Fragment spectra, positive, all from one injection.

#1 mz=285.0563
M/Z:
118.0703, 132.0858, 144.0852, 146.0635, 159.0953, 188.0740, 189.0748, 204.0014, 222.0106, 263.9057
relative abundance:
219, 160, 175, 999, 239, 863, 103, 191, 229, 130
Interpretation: Composition C11H13N2O5S+; not identified further. tR 78 s.

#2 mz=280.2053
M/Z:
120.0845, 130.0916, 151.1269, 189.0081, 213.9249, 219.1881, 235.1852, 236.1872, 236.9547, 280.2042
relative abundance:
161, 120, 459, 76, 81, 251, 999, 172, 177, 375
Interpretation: Best ion formula, uncertain: C15H26N3O2+. A better scan would help confirm this. Some main peaks are unassigned, so the spectrum may be mixed. tR 66 s.

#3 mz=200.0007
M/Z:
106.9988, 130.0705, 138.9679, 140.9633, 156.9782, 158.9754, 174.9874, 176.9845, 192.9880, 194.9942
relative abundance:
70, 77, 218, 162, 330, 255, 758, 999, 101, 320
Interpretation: Reads as inorganic or metal-containing ion. tR 78 s.

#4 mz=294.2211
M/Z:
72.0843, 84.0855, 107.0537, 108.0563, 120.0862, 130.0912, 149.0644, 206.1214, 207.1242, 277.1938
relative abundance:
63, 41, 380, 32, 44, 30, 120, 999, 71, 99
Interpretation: Best ion formula, uncertain: C16H28N3O2+. A better scan would help confirm this. Some main peaks are unassigned, so the spectrum may be mixed. tR 59 s.

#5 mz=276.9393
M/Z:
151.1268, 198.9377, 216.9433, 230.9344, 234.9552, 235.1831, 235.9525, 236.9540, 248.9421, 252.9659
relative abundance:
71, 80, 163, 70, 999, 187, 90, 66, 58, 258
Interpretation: Reads as inorganic or metal-containing ion. tR 66 s.

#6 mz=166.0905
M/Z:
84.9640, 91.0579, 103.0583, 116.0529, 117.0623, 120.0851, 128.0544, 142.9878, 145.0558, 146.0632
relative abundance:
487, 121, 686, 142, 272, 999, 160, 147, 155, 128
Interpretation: Losses from the precursor: CH2O2 to 120.0851, C2H5NO2 to 91.0579. No formula scored well. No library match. tR 82 s.

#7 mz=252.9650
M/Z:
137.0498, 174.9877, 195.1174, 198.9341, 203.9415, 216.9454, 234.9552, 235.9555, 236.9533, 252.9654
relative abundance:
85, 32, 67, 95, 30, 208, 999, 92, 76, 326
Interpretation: Reads as inorganic or metal-containing ion. tR 60 s.

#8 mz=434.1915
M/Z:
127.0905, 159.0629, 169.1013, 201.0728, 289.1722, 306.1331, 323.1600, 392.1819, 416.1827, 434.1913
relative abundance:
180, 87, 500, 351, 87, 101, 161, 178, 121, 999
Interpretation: Ion C17H32N5O4S2+, likely [M+H]+ of C17H31N5O4S2; structure open. A better scan would help confirm this. tR 61 s.
Annotated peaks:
  169.1013 = C13H13+
  289.1722 = C12H25N4O2S+
  306.1331 = C12H24N3O2S2+
  323.1600 = C12H27N4O2S2+
  392.1819 = C15H30N5O3S2+ loss of C2H2O
  416.1827 = C17H30N5O3S2+ loss of H2O
  434.1913 = precursor

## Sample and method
Instrument: impact
Run details: run type: pooled QC; method: LC-MS C18 positive ESI, maXis Impact
Keywords: Chagas, fecal, Trypanosoma cruzi
